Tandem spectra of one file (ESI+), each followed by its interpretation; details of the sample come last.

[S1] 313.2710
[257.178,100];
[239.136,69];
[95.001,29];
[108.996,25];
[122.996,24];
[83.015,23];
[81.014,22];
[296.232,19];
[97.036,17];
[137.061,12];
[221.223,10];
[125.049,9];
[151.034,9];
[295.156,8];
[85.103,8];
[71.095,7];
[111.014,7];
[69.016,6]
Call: The ion is C19H37O3+. This scan alone may not settle the call. Some main peaks are unassigned, so the spectrum may be mixed. Observed at 3670 s.

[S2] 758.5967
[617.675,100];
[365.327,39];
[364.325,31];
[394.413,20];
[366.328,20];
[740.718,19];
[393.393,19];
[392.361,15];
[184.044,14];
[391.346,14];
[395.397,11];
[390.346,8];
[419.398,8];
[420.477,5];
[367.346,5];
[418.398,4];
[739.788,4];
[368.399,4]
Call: Tentative composition C43H85NO7P+. This scan alone may not settle the call. Observed at 3671 s.

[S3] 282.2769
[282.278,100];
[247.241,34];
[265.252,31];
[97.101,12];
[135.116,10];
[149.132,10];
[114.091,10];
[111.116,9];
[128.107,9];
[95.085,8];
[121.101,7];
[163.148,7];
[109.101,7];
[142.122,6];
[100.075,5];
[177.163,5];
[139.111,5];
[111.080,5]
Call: Tentatively the lipid FA 18:1 amide (C18H35NO, [M+H]+). Estimated probability 0.61. Observed at 3674 s.
Fragment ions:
- 95.085: C7H11+ (C11H25NO lost)
- 97.101: C7H13+ (C11H23NO lost)
- 100.075: C5H10NO+ (C13H26 lost)
- 109.101: C8H13+ (C10H23NO lost)
- 111.080: C7H11O+ (C11H25N lost)
- 111.116: C8H15+ (C10H21NO lost)
- 114.091: C6H12NO+ (C12H24 lost)
- 121.101: C9H13+ (C9H23NO lost)
- 128.107: C7H14NO+ (C11H22 lost)
- 135.116: C10H15+ (C8H21NO lost)
- 139.111: C9H15O+ (C9H21N lost)
- 142.122: C8H16NO+ (C10H20 lost)
- 149.132: C11H17+ (C7H19NO lost)
- 247.241: C18H31+ (H2O + NH3 lost)
- 265.252: C18H33O+ (NH3 lost)
- 282.278: C18H36NO+ (precursor)

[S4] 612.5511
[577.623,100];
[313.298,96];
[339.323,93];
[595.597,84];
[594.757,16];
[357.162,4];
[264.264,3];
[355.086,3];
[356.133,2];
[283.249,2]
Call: Tentative composition C37H74NO5+. Some main peaks are unassigned, so the spectrum may be mixed. Observed at 3676 s.

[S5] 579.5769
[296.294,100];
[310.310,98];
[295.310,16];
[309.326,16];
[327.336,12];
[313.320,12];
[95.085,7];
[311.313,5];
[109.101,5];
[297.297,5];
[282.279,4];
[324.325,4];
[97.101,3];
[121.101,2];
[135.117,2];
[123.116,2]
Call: [M+H]+ of C37H74N2O2; probably N-[2-(heptadecanoylamino)ethyl]octadecanamide, CCCCCCCCCCCCCCCCCC(=O)NCCNC(=O)CCCCCCCCCCCCCCCC or a near isomer. Class: Fatty Acyls. Estimated probability 0.74. Observed at 3676 s.
Fragment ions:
- 95.085: C7H11+
- 109.101: C8H13+
- 295.310: C19H39N2+
- 296.294: C19H38NO+
- 309.326: C20H41N2+
- 310.310: C20H40NO+
- 313.320: C19H41N2O+
- 327.336: C20H43N2O+
Possible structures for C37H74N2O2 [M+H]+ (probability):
- N-[2-(heptadecanoylamino)ethyl]octadecanamide, CCCCCCCCCCCCCCCCCC(=O)NCCNC(=O)CCCCCCCCCCCCCCCC: 0.74
- not listed: 0.26

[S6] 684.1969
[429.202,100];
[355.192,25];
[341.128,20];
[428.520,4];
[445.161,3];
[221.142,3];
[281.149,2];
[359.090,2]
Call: Reads as siloxane background ion. This scan alone may not settle the call. Estimated probability 0.93. Observed at 3680 s.

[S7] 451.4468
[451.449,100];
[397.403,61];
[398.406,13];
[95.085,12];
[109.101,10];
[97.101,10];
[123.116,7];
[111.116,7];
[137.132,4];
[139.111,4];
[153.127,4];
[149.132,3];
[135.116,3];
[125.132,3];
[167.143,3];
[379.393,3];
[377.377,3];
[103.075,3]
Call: Ranked ion formulas (unconfirmed): C30H59O2+ (93% of fragment height). If C30H59O2+: peaks explained: 397.403 C26H53O2+, 379.393 C26H51O+, 377.377 C26H49O+, 167.143 C11H19O+, 153.127 C10H17O+, 149.132 C11H17+, 139.111 C9H15O+, 137.132 C10H17+, 135.116 C10H15+, 125.132 C9H17+, 123.116 C9H15+, 111.116 C8H15+, 109.101 C8H13+, 103.075 C5H11O2+, 97.101 C7H13+, 95.085 C7H11+. Observed at 3680 s.

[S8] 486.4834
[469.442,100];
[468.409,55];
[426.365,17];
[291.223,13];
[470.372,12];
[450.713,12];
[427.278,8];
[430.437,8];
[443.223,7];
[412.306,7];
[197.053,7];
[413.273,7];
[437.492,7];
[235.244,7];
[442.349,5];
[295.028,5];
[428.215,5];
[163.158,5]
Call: Tentative composition C30H64NO3+. This scan alone may not settle the call. Observed at 3682 s.

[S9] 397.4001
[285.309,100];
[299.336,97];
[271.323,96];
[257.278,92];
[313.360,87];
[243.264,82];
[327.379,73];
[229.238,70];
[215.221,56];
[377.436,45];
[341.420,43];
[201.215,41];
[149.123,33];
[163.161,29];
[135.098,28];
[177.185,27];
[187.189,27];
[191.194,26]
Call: Tentative composition C26H53O2+. This scan alone may not settle the call. Some main peaks are unassigned, so the spectrum may be mixed. Observed at 3682 s.

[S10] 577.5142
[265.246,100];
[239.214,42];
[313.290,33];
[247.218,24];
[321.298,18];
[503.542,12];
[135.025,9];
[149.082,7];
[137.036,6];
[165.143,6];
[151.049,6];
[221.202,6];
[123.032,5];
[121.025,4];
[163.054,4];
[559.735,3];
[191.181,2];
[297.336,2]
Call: Tentative composition C37H69O4+. This scan alone may not settle the call. Observed at 3684 s.

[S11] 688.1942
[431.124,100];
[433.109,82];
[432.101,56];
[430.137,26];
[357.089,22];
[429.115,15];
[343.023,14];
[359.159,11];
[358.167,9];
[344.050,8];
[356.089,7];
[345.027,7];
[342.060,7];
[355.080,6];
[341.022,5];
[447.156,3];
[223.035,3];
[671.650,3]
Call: Ranked ion formulas (unconfirmed): C29H39NO16P+ (98% of fragment height). Observed at 3685 s.

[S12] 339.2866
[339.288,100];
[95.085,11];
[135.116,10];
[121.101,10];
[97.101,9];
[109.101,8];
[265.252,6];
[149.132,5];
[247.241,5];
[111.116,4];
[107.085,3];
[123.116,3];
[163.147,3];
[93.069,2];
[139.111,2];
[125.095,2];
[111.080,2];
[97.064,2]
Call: Likely formula C21H40O4 ([M+H-H2O]+, ion C21H39O3+). Estimated probability 0.84. Observed at 3687 s.
Fragment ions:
- 93.069: C7H9+
- 95.085: C7H11+
- 97.064: C6H9O+
- 97.101: C7H13+
- 107.085: C8H11+
- 109.101: C8H13+
- 111.080: C7H11O+
- 111.116: C8H15+
- 121.101: C9H13+
- 123.116: C9H15+
- 125.095: C8H13O+
- 135.116: C10H15+
- 139.111: C9H15O+
- 149.132: C11H17+ (C10H22O3 lost)
- 163.147: C12H19+ (C9H20O3 lost)
- 247.241: C18H31+ (C3H8O3 lost)
- 265.252: C18H33O+ (C3H6O2 lost)
- 339.288: C21H39O3+ (precursor)

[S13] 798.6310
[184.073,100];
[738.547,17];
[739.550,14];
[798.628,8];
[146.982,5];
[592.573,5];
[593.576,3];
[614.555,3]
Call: Tentatively the lipid PC O-38:3 (C46H88NO7P, [M+H]+). This scan alone may not settle the call. Estimated probability 0.65. Observed at 3690 s.
Fragment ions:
- 184.073: C5H15NO4P+
- 798.628: C46H89NO7P+ (precursor)

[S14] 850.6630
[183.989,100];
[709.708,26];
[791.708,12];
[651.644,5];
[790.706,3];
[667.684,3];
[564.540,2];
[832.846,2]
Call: Tentative composition C50H93NO7P+. This scan alone may not settle the call. Observed at 3695 s.

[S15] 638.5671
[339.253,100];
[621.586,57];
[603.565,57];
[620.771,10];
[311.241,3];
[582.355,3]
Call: The ion is C39H76NO5+. This scan alone may not settle the call. Some main peaks are unassigned, so the spectrum may be mixed. Observed at 3696 s.

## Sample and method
Sample origin: Homo sapiens
Acquired on: LTQ Orbitrap Velos
Preparation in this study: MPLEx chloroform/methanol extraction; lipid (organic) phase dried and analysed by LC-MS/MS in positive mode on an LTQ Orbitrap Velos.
Material: Calu-3 2B4 cells
Method: lipidomics, positive mode
Time: 3 hours
Treatment: icMERS-CoV infection
Study: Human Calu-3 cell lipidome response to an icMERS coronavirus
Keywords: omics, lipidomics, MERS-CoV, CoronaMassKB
